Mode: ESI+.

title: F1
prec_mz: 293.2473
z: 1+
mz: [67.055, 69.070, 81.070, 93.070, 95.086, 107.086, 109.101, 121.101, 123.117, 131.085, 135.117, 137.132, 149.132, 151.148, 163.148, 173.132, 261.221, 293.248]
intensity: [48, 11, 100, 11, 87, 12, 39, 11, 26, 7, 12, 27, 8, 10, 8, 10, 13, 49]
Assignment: Tentatively the lipid FA 18:3 methyl ester (C19H32O2, [M+H]+). tR 476 s.
Assigned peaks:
67.055: C5H7+
69.070: C5H9+
81.070: C6H9+
93.070: C7H9+
95.086: C7H11+
107.086: C8H11+
109.101: C8H13+
123.117: C9H15+
131.085: C10H11+
137.132: C10H17+
149.132: C11H17+
151.148: C11H19+
163.148: C12H19+
261.221: C18H29O+ loss of CH4O
293.248: C19H33O2+ precursor

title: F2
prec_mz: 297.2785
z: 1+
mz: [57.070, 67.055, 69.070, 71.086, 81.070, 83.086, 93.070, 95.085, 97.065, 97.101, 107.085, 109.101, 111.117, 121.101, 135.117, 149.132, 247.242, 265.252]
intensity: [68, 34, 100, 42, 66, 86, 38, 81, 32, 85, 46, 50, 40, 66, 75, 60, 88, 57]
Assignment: Tentatively the lipid FA 18:1 methyl ester (C19H36O2, [M+H]+). tR 477 s.
Assigned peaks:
57.070: C4H9+
67.055: C5H7+
69.070: C5H9+
71.086: C5H11+
81.070: C6H9+
83.086: C6H11+
93.070: C7H9+
95.085: C7H11+
97.065: C6H9O+
97.101: C7H13+
107.085: C8H11+
109.101: C8H13+
111.117: C8H15+
149.132: C11H17+
247.242: C18H31+ loss of CH6O2
265.252: C18H33O+ loss of CH4O

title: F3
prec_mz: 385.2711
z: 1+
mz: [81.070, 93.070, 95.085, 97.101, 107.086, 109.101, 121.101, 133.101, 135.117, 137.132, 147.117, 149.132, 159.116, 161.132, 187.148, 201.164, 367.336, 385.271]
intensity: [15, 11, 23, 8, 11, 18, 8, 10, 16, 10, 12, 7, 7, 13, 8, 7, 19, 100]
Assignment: Low-mass fragments fit 161.132 C12H17+, 159.116 C12H15+, 149.132 C11H17+, 147.117 C11H15+, 137.132 C10H17+, 133.101 C10H13+, 109.101 C8H13+, 107.086 C8H11+, 97.101 C7H13+, 95.085 C7H11+, 93.070 C7H9+, 81.070 C6H9+. tR 479 s.

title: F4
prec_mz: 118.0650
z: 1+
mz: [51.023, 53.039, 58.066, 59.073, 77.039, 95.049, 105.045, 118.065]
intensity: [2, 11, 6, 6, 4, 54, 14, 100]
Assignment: Best ion formula, uncertain: C8H8N+. tR 482 s.

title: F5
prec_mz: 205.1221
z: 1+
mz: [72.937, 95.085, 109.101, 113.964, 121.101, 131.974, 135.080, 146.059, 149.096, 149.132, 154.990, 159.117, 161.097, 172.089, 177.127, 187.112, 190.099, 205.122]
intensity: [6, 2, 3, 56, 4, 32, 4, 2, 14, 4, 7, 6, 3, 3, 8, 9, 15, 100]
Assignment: Ion formula C13H17O2+; adduct and structure open. Possibly formed in the source. tR 488 s.

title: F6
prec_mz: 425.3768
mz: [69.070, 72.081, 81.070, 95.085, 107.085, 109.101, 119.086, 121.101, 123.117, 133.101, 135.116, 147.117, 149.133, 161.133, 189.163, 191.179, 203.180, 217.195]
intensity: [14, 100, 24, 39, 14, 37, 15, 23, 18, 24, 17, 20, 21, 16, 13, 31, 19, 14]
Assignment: Best ion formula, uncertain: C30H49O+. This ion alone may not settle the call. tR 488 s.
Assigned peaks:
69.070: C5H9+
81.070: C6H9+
95.085: C7H11+
107.085: C8H11+
109.101: C8H13+
119.086: C9H11+
123.117: C9H15+
133.101: C10H13+
147.117: C11H15+
149.133: C11H17+
161.133: C12H17+
189.163: C14H21+
191.179: C14H23+
203.180: C15H23+
217.195: C16H25+

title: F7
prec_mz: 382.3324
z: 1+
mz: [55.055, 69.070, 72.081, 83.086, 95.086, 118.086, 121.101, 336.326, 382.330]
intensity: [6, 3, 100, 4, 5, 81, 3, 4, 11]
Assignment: Probably FA 18:1 amide of valine, C23H43NO3, as [M+H]+. tR 489 s.
Assigned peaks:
55.055: C4H7+
72.081: C4H10N+
95.086: C7H11+
118.086: C5H12NO2+
336.326: C22H42NO+ loss of CH2O2
382.330: C23H44NO3+ precursor

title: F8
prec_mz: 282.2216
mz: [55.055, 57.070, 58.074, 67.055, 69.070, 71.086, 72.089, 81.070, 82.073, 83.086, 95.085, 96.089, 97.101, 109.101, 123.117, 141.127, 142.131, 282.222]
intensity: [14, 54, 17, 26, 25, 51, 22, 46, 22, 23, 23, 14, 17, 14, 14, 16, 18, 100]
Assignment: Best ion formula, uncertain: C20H28N+. tR 491 s.
Assigned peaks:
55.055: C4H7+
57.070: C4H9+
67.055: C5H7+
69.070: C5H9+
71.086: C5H11+
81.070: C6H9+
83.086: C6H11+
95.085: C7H11+
97.101: C7H13+
109.101: C8H13+
123.117: C9H15+
282.222: C20H28N+ precursor

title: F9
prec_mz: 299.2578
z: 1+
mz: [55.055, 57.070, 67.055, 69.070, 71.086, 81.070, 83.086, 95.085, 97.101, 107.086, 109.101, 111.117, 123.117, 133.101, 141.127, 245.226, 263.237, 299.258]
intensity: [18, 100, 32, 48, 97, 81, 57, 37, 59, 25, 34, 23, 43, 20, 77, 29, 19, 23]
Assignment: Likely formula C18H34O3 ([M+H]+, ion C18H35O3+). Class: Fatty Acyls. tR 492 s.
Chance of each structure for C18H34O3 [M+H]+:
30% 9-Oxooctadecanoic acid, CCCCCCCCCC(=O)CCCCCCCC(=O)O
5% 10-Oxooctadecanoic acid, CCCCCCCCC(=O)CCCCCCCCC(=O)O
4% FA 18:1+1O, CCCCCCCCC1OC1CCCCCCCC(=O)O
61% other
Assigned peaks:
55.055: C4H7+
57.070: C4H9+
67.055: C5H7+
69.070: C5H9+
71.086: C5H11+
81.070: C6H9+
83.086: C6H11+
95.085: C7H11+
97.101: C7H13+
107.086: C8H11+
109.101: C8H13+
111.117: C8H15+
123.117: C9H15+
133.101: C10H13+
141.127: C9H17O+
245.226: C18H29+ loss of 3 H2O
263.237: C18H31O+ loss of 2 H2O
299.258: C18H35O3+ precursor

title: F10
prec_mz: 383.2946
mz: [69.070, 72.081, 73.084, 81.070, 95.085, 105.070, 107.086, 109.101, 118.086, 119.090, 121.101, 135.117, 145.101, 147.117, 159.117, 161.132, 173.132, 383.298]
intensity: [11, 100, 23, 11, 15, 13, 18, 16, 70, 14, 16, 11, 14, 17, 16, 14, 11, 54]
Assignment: Low-mass fragments fit 173.132 C13H17+, 161.132 C12H17+, 159.117 C12H15+, 147.117 C11H15+, 145.101 C11H13+, 118.086 C5H12NO2+, 109.101 C8H13+, 107.086 C8H11+, 105.070 C8H9+, 95.085 C7H11+, 81.070 C6H9+, 72.081 C4H10N+, 69.070 C5H9+. tR 492 s.

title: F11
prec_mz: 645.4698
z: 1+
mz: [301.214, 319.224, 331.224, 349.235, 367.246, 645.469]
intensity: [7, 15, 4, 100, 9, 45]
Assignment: Formula candidates: C37H66NaO7+ (score 0.45, explains 70%). tR 496 s.

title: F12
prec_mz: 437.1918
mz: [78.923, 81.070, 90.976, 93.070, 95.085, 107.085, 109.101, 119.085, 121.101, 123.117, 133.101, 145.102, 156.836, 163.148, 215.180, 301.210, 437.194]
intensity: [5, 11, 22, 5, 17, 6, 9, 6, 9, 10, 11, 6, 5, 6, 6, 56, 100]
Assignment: Best ion formula, uncertain: C24H30NaO6+. This ion alone may not settle the call. tR 497 s.
Assigned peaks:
81.070: C6H9+
93.070: C7H9+
95.085: C7H11+
107.085: C8H11+
109.101: C8H13+
119.085: C9H11+
123.117: C9H15+
133.101: C10H13+
145.102: C11H13+
163.148: C12H19+
215.180: C16H23+
437.194: C24H30NaO6+ precursor

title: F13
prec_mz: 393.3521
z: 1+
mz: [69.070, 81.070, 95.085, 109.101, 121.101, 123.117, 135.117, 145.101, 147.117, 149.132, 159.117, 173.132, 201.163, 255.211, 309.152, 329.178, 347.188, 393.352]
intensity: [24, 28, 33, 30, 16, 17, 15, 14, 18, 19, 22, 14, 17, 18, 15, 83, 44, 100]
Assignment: Best ion formula, uncertain: C29H45+. This ion alone may not settle the call. tR 498 s.
Assigned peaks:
69.070: C5H9+
81.070: C6H9+
95.085: C7H11+
109.101: C8H13+
123.117: C9H15+
145.101: C11H13+
147.117: C11H15+
149.132: C11H17+
159.117: C12H15+
173.132: C13H17+
201.163: C15H21+
255.211: C19H27+
393.352: C29H45+ precursor

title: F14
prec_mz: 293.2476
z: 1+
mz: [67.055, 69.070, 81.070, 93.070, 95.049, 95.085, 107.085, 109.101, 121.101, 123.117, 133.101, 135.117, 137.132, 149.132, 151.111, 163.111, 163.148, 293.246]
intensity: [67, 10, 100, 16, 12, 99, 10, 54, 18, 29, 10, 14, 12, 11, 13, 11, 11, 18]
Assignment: Tentatively the lipid FA 18:3 methyl ester (C19H32O2, [M+H]+). tR 502 s.
Assigned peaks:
67.055: C5H7+
69.070: C5H9+
81.070: C6H9+
93.070: C7H9+
95.049: C6H7O+
95.085: C7H11+
107.085: C8H11+
109.101: C8H13+
123.117: C9H15+
133.101: C10H13+
137.132: C10H17+
149.132: C11H17+
151.111: C10H15O+
163.111: C11H15O+
163.148: C12H19+
293.246: C19H33O2+ precursor

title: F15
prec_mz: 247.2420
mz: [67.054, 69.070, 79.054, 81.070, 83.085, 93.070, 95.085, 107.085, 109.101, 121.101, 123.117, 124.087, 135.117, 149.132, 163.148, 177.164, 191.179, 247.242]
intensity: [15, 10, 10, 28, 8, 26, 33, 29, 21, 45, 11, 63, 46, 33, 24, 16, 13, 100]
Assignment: Ion formula C18H31+; adduct and structure open. tR 503 s.
Assigned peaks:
67.054: C5H7+
69.070: C5H9+
79.054: C6H7+
81.070: C6H9+
83.085: C6H11+
93.070: C7H9+
95.085: C7H11+
107.085: C8H11+
109.101: C8H13+
123.117: C9H15+
149.132: C11H17+ loss of C7H14
163.148: C12H19+ loss of C6H12
177.164: C13H21+ loss of C5H10
191.179: C14H23+ loss of C4H8
247.242: C18H31+ precursor

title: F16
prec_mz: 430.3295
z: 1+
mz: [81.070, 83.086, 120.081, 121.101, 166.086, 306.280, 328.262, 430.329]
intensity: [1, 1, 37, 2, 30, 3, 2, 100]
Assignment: Tentatively the lipid FA 18:1 amide of phenylalanine (C27H43NO3, [M+H]+). tR 506 s.
Assigned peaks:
120.081: C8H10N+
166.086: C9H12NO2+
306.280: C20H36NO+
328.262: C22H34NO+
430.329: C27H44NO3+ precursor

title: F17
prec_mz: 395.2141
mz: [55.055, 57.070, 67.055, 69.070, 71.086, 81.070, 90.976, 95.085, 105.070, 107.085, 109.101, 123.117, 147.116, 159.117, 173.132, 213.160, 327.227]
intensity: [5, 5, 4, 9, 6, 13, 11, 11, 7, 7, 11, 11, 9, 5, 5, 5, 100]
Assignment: Low-mass fragments fit 123.117 C9H15+, 109.101 C8H13+, 107.085 C8H11+, 105.070 C8H9+, 95.085 C7H11+, 81.070 C6H9+, 71.086 C5H11+, 69.070 C5H9+, 57.070 C4H9+. tR 506 s.

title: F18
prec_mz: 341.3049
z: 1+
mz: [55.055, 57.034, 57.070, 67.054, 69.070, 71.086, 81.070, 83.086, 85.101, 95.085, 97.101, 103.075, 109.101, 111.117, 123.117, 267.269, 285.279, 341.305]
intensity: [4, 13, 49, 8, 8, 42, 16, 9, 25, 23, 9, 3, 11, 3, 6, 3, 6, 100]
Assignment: Tentatively the lipid MG 18:0 (C21H42O4, [M+H-H2O]+). tR 511 s.
Assigned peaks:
55.055: C4H7+
57.034: C3H5O+
57.070: C4H9+
67.054: C5H7+
69.070: C5H9+
71.086: C5H11+
81.070: C6H9+
83.086: C6H11+
85.101: C6H13+
95.085: C7H11+
97.101: C7H13+
103.075: C5H11O2+
109.101: C8H13+
111.117: C8H15+
123.117: C9H15+
285.279: C18H37O2+ loss of C3H4O
341.305: C21H41O3+ precursor

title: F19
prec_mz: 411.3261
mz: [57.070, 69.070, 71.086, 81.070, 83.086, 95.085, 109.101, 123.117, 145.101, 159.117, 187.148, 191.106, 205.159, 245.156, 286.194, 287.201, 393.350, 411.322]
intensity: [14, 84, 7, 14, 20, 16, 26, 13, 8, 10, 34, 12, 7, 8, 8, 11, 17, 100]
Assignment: Low-mass fragments fit 159.117 C12H15+, 145.101 C11H13+, 123.117 C9H15+, 109.101 C8H13+, 95.085 C7H11+, 83.086 C6H11+, 81.070 C6H9+, 71.086 C5H11+, 69.070 C5H9+. Formula candidates: C28H43O2+ (score 0.49, explains 74%). tR 517 s.

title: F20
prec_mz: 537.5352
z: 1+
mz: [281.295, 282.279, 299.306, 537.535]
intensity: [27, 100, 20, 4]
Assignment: [M+H]+ of C34H68N2O2; probably N-[2-(hexadecanoylamino)ethyl]hexadecanamide, CCCCCCCCCCCCCCCC(=O)NCCNC(=O)CCCCCCCCCCCCCCC or a near isomer. tR 519 s.
Chance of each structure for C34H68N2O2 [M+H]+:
73% N-[2-(hexadecanoylamino)ethyl]hexadecanamide, CCCCCCCCCCCCCCCC(=O)NCCNC(=O)CCCCCCCCCCCCCCC
4% 2-hexyl-N-[2-(2-hexyldecanoylamino)ethyl]decanamide, CCCCCCCCC(CCCCCC)C(=O)NCCNC(=O)C(CCCCCC)CCCCCCCC
23% other
Assigned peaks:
281.295: C18H37N2+
282.279: C18H36NO+
299.306: C18H39N2O+
537.535: C34H69N2O2+ precursor

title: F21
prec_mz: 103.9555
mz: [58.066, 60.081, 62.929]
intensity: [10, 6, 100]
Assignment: Unassigned. tR 520 s.

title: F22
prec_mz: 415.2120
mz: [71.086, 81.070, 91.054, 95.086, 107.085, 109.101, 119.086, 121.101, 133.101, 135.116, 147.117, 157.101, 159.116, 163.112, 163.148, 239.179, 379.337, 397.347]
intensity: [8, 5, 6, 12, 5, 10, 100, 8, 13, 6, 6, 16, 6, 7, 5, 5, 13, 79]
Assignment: Best ion formula, uncertain: C24H31O6+. A better scan would help confirm this. tR 522 s.
Assigned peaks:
71.086: C5H11+
81.070: C6H9+
91.054: C7H7+
95.086: C7H11+
107.085: C8H11+
109.101: C8H13+
119.086: C9H11+
133.101: C10H13+
147.117: C11H15+
157.101: C12H13+
159.116: C12H15+
163.112: C11H15O+
163.148: C12H19+
239.179: C18H23+

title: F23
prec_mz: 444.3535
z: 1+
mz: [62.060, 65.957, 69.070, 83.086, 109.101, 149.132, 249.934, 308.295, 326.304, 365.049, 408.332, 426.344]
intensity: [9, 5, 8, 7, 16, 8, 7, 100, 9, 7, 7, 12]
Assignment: Neutral losses: H2O to 426.344. Low-mass fragments fit 149.132 C11H17+, 109.101 C8H13+, 69.070 C5H9+, 62.060 C2H8NO+. tR 524 s.

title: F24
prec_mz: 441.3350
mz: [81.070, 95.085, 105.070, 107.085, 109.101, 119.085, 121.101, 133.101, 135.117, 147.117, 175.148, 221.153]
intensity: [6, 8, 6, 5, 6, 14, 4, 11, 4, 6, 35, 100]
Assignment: Formula candidates: C29H45O3+ (score 0.51, explains 97%). Assuming C29H45O3+: fragment formulas: 221.153 C14H21O2+, 175.148 C13H19+, 147.117 C11H15+, 133.101 C10H13+, 119.085 C9H11+, 109.101 C8H13+, 107.085 C8H11+, 105.070 C8H9+, 95.085 C7H11+, 81.070 C6H9+. tR 529 s.

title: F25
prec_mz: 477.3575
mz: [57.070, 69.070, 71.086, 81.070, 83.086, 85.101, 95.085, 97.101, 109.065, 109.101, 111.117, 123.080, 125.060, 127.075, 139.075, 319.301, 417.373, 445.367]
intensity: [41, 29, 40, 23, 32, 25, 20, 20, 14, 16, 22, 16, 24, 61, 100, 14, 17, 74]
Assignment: Best ion formula, uncertain: C29H49O5+. This ion alone may not settle the call. tR 538 s.
Assigned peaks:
57.070: C4H9+
69.070: C5H9+
71.086: C5H11+
81.070: C6H9+
83.086: C6H11+
85.101: C6H13+
95.085: C7H11+
97.101: C7H13+
109.065: C7H9O+
109.101: C8H13+
111.117: C8H15+
123.080: C8H11O+
125.060: C7H9O2+
127.075: C7H11O2+
139.075: C8H11O2+

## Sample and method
Source given for the study: environmental samples
MS platform: Q Exactive
Study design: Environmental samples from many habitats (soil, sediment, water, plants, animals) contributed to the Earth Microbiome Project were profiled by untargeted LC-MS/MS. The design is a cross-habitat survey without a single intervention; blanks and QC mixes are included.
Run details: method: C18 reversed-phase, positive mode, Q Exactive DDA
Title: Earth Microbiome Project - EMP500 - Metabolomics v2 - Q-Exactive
